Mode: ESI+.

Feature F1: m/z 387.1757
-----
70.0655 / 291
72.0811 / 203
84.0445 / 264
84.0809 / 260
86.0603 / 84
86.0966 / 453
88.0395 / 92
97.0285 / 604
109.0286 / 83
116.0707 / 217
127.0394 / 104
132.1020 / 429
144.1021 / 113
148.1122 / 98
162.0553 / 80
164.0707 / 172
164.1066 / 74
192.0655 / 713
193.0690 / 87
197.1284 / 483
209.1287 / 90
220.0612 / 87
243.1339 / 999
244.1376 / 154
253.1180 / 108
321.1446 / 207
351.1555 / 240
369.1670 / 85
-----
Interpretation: Best ion formula, uncertain: C17H27N2O8+. Confidence 0.64. RT 88 s.
Assigned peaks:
  m/z 369.1670 C17H25N2O7+ (H2O lost)
  m/z 351.1555 C17H23N2O6+ (2 H2O lost)
  m/z 321.1446 C16H21N2O5+ (CH6O3 lost)
  m/z 253.1180 C12H17N2O4+
  m/z 243.1339 C11H19N2O4+
  m/z 209.1287 C11H17N2O2+
  m/z 197.1284 C10H17N2O2+
  m/z 192.0655 C10H10NO3+
  m/z 164.1066 C10H14NO+
  m/z 164.0707 C9H10NO2+
  m/z 162.0553 C9H8NO2+
  m/z 148.1122 C10H14N+
  m/z 144.1021 C7H14NO2+
  m/z 132.1020 C6H14NO2+
  m/z 127.0394 C6H7O3+
  m/z 116.0707 C5H10NO2+
  m/z 109.0286 C6H5O2+
  m/z 97.0285 C5H5O2+
  m/z 88.0395 C3H6NO2+
  m/z 86.0966 C5H12N+
  m/z 86.0603 C4H8NO+
  m/z 84.0809 C5H10N+
  m/z 84.0445 C4H6NO+
  m/z 72.0811 C4H10N+
  m/z 70.0655 C4H8N+

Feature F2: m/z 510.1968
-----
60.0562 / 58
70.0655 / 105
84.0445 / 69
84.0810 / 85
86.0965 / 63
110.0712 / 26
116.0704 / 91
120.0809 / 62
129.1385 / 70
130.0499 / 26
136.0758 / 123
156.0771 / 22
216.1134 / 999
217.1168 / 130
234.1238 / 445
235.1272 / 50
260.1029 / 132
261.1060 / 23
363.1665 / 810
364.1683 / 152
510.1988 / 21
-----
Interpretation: Small ions: 129.1385 C7H17N2+, 120.0809 C8H10N+, 116.0704 C5H10NO2+, 86.0965 C5H12N+, 84.0810 C5H10N+, 84.0445 C4H6NO+, 70.0655 C4H8N+. RT 88 s.

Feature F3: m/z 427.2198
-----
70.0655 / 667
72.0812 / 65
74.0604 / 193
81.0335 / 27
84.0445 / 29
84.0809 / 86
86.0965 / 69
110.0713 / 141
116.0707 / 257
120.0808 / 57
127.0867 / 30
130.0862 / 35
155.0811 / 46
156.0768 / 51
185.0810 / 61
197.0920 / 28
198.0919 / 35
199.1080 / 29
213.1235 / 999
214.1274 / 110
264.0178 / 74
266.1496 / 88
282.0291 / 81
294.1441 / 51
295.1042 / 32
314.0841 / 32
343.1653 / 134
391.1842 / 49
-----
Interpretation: Likely formula C19H30N4O7 ([M+H]+, ion C19H31N4O7+). A better scan would help confirm this. Confidence 0.84. RT 91 s.
Assigned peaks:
  m/z 294.1441 C14H20N3O4+
  m/z 266.1496 C13H20N3O3+
  m/z 213.1235 C10H17N2O3+
  m/z 185.0810 C9H13O4+
  m/z 156.0768 C6H10N3O2+
  m/z 155.0811 C7H11N2O2+
  m/z 120.0808 C8H10N+
  m/z 116.0707 C5H10NO2+
  m/z 110.0713 C5H8N3+
  m/z 86.0965 C5H12N+
  m/z 84.0809 C5H10N+
  m/z 74.0604 C3H8NO+
  m/z 72.0812 C4H10N+
  m/z 70.0655 C4H8N+
Ranked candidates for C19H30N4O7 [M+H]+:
  CC(=O)NC(C)C(=O)NC(C(=O)N1CCCC1C(=O)N1CCCC1C(=O)O)C(C)O (in silico) 0.16
  none of these 0.84

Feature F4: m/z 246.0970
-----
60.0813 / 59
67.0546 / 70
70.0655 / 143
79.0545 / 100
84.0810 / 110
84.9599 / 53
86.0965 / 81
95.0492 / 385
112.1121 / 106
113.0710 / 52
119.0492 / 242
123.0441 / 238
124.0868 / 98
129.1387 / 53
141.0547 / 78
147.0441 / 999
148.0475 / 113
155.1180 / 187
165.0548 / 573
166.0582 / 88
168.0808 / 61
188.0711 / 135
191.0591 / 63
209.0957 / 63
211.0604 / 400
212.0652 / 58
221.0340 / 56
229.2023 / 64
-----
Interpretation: Best ion formula, uncertain: C10H16NO6+. Confidence 0.70. RT 84 s.
Assigned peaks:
  m/z 211.0604 C10H11O5+ (H2O + NH3 lost)
  m/z 165.0548 C9H9O3+ (CH7NO3 lost)
  m/z 147.0441 C9H7O2+ (CH9NO4 lost)
  m/z 141.0547 C7H9O3+
  m/z 123.0441 C7H7O2+
  m/z 119.0492 C8H7O+
  m/z 95.0492 C6H7O+
  m/z 79.0545 C6H7+
  m/z 67.0546 C5H7+

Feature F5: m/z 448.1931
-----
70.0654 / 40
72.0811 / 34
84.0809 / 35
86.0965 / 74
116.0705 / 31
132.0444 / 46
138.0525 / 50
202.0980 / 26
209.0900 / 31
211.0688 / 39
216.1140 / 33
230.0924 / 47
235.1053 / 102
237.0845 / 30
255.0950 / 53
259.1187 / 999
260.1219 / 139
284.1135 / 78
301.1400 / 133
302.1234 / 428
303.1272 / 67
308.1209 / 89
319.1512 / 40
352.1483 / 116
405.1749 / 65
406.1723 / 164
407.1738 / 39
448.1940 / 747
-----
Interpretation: Tentatively NC1=NC2NCC(CNc3ccc(C(=O)NC(CCC(=O)O)C(=O)O)cc3)NC2C(=O)N1 (C19H25N7O6, [M+H]+). Class: Carboxylic acids and derivatives. Confidence 0.56. RT 93 s.
Assigned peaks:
  m/z 448.1940 C19H26N7O6+ precursor
  m/z 406.1723 C18H24N5O6+ (CH2N2 lost)
  m/z 319.1512 C14H19N6O3+
  m/z 302.1234 C14H16N5O3+
  m/z 230.0924 C12H12N3O2+
  m/z 132.0444 C8H6NO+
  m/z 86.0965 C5H12N+
  m/z 70.0654 C4H8N+
Ranked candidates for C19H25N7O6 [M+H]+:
  NC1=NC2NCC(CNc3ccc(C(=O)NC(CCC(=O)O)C(=O)O)cc3)NC2C(=O)N1 0.56
  none of these 0.44

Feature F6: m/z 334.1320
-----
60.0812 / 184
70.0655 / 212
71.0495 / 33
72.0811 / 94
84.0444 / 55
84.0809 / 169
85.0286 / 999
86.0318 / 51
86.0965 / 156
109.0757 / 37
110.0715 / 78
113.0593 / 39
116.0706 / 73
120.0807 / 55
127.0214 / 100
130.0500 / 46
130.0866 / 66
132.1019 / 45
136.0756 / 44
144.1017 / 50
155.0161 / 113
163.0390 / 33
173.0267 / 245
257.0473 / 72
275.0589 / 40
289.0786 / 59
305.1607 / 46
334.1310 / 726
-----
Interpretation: Best ion formula, uncertain: C14H24NO6S+. Confidence 0.70. RT 86 s.
Assigned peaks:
  m/z 334.1310 C14H24NO6S+ precursor
  m/z 275.0589 C11H15O6S+ (C3H9N lost)
  m/z 257.0473 C11H13O5S+ (C3H11NO lost)
  m/z 173.0267 C7H9O3S+
  m/z 155.0161 C7H7O2S+
  m/z 144.1017 C7H14NO2+
  m/z 136.0756 C8H10NO+
  m/z 132.1019 C6H14NO2+
  m/z 130.0866 C6H12NO2+
  m/z 130.0500 C5H8NO3+
  m/z 127.0214 C6H7OS+
  m/z 120.0807 C8H10N+
  m/z 116.0706 C5H10NO2+
  m/z 86.0965 C5H12N+
  m/z 85.0286 C4H5O2+
  m/z 84.0809 C5H10N+
  m/z 84.0444 C4H6NO+
  m/z 72.0811 C4H10N+
  m/z 70.0655 C4H8N+
  m/z 60.0812 C3H10N+

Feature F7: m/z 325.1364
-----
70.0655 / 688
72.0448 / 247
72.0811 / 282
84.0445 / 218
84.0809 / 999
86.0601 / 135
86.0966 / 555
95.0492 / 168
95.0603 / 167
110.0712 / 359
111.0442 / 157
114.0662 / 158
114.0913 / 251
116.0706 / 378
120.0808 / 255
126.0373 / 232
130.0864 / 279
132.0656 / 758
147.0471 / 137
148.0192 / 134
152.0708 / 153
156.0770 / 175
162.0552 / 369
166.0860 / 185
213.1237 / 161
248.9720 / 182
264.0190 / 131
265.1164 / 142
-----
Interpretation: Neutral losses: C2H4O2 to 265.1164. Small ions: 132.0656 C5H10NO3+, 120.0808 C8H10N+, 116.0706 C5H10NO2+, 95.0603 C5H7N2+, 86.0966 C5H12N+, 86.0601 C4H8NO+, 84.0809 C5H10N+, 84.0445 C4H6NO+, 72.0811 C4H10N+, 72.0448 C3H6NO+, 70.0655 C4H8N+. RT 92 s.

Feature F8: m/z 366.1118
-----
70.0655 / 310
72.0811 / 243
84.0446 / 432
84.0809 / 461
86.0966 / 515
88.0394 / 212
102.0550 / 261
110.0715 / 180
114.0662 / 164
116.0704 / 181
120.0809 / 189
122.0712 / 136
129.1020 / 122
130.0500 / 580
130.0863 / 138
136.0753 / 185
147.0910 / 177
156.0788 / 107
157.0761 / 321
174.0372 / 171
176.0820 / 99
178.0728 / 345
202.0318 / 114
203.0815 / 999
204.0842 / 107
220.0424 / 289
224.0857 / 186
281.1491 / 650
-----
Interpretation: Small ions: 157.0761 C10H9N2+, 147.0910 C9H11N2+, 130.0500 C5H8NO3+, 120.0809 C8H10N+, 116.0704 C5H10NO2+, 102.0550 C4H8NO2+, 88.0394 C3H6NO2+, 86.0966 C5H12N+, 84.0809 C5H10N+, 84.0446 C4H6NO+, 72.0811 C4H10N+, 70.0655 C4H8N+. RT 86 s.

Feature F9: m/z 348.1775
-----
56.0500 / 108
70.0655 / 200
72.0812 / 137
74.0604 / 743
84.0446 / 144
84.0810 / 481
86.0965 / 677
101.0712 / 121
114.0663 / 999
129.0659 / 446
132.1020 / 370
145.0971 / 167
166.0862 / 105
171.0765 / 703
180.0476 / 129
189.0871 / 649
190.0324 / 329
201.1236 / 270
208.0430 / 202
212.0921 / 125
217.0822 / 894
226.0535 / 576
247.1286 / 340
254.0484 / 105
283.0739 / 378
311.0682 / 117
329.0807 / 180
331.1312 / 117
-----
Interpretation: [M+H]+ of C14H25N3O7; a weak lead is Thr-Asp-Ile, CCC(C)C(NC(=O)C(CC(=O)O)NC(=O)C(N)C(C)O)C(=O)O or something close to it. Confidence 0.51. RT 82 s.
Assigned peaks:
  m/z 247.1286 C10H19N2O5+
  m/z 217.0822 C8H13N2O5+
  m/z 212.0921 C10H14NO4+
  m/z 201.1236 C9H17N2O3+
  m/z 189.0871 C7H13N2O4+
  m/z 171.0765 C7H11N2O3+
  m/z 166.0862 C9H12NO2+
  m/z 145.0971 C6H13N2O2+
  m/z 132.1020 C6H14NO2+
  m/z 129.0659 C5H9N2O2+
  m/z 114.0663 C4H8N3O+
  m/z 101.0712 C4H9N2O+
  m/z 86.0965 C5H12N+
  m/z 84.0810 C5H10N+
  m/z 84.0446 C4H6NO+
  m/z 74.0604 C3H8NO+
  m/z 72.0812 C4H10N+
  m/z 70.0655 C4H8N+
  m/z 56.0500 C3H6N+
Ranked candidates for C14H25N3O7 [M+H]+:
  Thr-Asp-Ile, CCC(C)C(NC(=O)C(CC(=O)O)NC(=O)C(N)C(C)O)C(=O)O 0.27
  Thr-Asp-Leu, CC(C)CC(NC(=O)C(CC(=O)O)NC(=O)C(N)C(C)O)C(=O)O 0.10
  none of these 0.63

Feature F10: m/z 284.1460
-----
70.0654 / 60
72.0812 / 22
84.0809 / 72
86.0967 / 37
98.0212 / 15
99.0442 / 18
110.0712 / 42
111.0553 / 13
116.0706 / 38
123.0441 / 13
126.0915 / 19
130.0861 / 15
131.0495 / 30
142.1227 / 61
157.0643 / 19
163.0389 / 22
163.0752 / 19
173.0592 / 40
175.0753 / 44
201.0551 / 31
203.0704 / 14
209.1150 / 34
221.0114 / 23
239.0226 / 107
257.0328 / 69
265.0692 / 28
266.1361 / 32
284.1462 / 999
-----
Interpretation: Likely formula C12H23NO5 ([M+Na]+, ion C12H23NNaO5+). Confidence 0.74. RT 92 s.
Assigned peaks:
  m/z 284.1462 C12H23NNaO5+ precursor
  m/z 266.1361 C12H21NNaO4+ (H2O lost)
  m/z 209.1150 C10H18NaO3+ (C2H5NO2 lost)
  m/z 175.0753 C11H11O2+
  m/z 163.0752 C10H11O2+
  m/z 157.0643 C11H9O+
  m/z 142.1227 C8H16NO+
  m/z 131.0495 C9H7O+
  m/z 130.0861 C6H12NO2+
  m/z 126.0915 C7H12NO+
  m/z 123.0441 C7H7O2+
  m/z 116.0706 C5H10NO2+
  m/z 99.0442 C5H7O2+
  m/z 98.0212 C2H5NNaO2+
  m/z 86.0967 C5H12N+
  m/z 84.0809 C5H10N+
  m/z 72.0812 C4H10N+
  m/z 70.0654 C4H8N+

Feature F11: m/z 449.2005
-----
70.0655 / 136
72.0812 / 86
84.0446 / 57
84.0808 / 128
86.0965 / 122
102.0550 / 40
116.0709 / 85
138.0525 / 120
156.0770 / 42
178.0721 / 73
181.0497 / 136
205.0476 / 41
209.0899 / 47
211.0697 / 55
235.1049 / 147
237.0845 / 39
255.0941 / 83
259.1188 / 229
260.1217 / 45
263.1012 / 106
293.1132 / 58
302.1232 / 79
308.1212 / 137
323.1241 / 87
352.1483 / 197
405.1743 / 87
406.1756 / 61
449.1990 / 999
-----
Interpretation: Likely formula C19H30N4O7 ([M+Na]+, ion C19H30N4NaO7+). Confidence 0.84. RT 90 s.
Assigned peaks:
  m/z 449.1990 C19H30N4NaO7+ precursor
  m/z 405.1743 C17H26N4NaO6+ (C2H4O lost)
  m/z 308.1212 C12H19N3NaO5+
  m/z 302.1232 C13H20NO7+
  m/z 211.0697 C7H12N2NaO4+
  m/z 209.0899 C8H14N2NaO3+
  m/z 181.0497 C9H9O4+
  m/z 178.0721 C6H12NO5+
  m/z 156.0770 C6H10N3O2+
  m/z 138.0525 C5H9NNaO2+
  m/z 116.0709 C5H10NO2+
  m/z 102.0550 C4H8NO2+
  m/z 86.0965 C5H12N+
  m/z 84.0808 C5H10N+
  m/z 84.0446 C4H6NO+
  m/z 72.0812 C4H10N+
  m/z 70.0655 C4H8N+
Ranked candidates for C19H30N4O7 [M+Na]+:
  CC(=O)NC(C)C(=O)NC(C(=O)N1CCCC1C(=O)N1CCCC1C(=O)O)C(C)O (in silico) 0.12
  Asp-Val-Pro-Pro, CC(C)C(NC(=O)C(N)CC(=O)O)C(=O)N1CCCC1C(=O)N1CCCC1C(=O)O 0.05
  none of these 0.83

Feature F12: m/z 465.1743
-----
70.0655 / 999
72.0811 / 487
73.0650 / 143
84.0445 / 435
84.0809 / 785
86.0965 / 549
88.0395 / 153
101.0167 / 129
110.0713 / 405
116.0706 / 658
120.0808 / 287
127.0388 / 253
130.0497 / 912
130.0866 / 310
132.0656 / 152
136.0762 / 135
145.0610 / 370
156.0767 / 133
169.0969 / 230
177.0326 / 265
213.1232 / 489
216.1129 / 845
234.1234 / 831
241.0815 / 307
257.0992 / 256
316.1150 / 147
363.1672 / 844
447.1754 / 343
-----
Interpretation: Small ions: 136.0762 C8H10NO+, 132.0656 C5H10NO3+, 130.0866 C6H12NO2+, 130.0497 C5H8NO3+, 120.0808 C8H10N+, 116.0706 C5H10NO2+, 88.0395 C3H6NO2+, 86.0965 C5H12N+, 84.0809 C5H10N+, 84.0445 C4H6NO+, 73.0650 C4H9O+, 72.0811 C4H10N+, 70.0655 C4H8N+. RT 92 s.

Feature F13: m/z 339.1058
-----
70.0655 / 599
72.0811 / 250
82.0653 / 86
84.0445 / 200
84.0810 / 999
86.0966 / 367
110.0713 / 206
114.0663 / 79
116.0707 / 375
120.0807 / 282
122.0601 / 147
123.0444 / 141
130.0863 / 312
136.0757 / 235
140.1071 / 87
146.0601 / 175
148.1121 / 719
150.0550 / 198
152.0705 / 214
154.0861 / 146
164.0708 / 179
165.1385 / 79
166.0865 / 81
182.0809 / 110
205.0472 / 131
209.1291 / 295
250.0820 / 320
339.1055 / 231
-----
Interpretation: Small ions: 148.1121 C10H14N+, 123.0444 C7H7O2+, 120.0807 C8H10N+, 116.0707 C5H10NO2+, 86.0966 C5H12N+, 84.0810 C5H10N+, 84.0445 C4H6NO+, 82.0653 C5H8N+, 72.0811 C4H10N+, 70.0655 C4H8N+. Ranked ion formulas (unconfirmed): C10H20N4O7P+ (100% of fragment height). RT 85 s.

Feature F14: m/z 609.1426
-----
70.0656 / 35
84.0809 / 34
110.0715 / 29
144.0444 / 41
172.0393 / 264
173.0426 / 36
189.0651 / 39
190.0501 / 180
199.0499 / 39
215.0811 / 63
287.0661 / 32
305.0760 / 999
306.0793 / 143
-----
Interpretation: Best ion formula, uncertain: C28H25N4O12+. This ion alone may not settle the call. Confidence 0.50. RT 89 s.
Assigned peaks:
  m/z 305.0760 C14H13N2O6+
  m/z 215.0811 C12H11N2O2+
  m/z 190.0501 C10H8NO3+
  m/z 172.0393 C10H6NO2+
  m/z 144.0444 C9H6NO+

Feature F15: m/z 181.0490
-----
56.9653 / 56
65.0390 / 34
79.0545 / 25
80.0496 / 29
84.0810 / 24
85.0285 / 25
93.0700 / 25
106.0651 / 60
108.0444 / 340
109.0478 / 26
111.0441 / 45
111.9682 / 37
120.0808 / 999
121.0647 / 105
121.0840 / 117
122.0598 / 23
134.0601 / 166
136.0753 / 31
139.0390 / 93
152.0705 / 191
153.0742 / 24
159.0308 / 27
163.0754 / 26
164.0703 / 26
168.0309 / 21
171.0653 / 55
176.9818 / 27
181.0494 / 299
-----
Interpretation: Unassigned. RT 86 s.

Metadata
Source: Mus musculus
Instrument: Q Exactive
Preparation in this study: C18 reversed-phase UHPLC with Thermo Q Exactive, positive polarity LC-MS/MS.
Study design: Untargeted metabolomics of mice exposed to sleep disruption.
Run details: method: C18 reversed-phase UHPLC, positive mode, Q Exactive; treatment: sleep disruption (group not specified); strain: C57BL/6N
Dataset: ONR MouseStudy
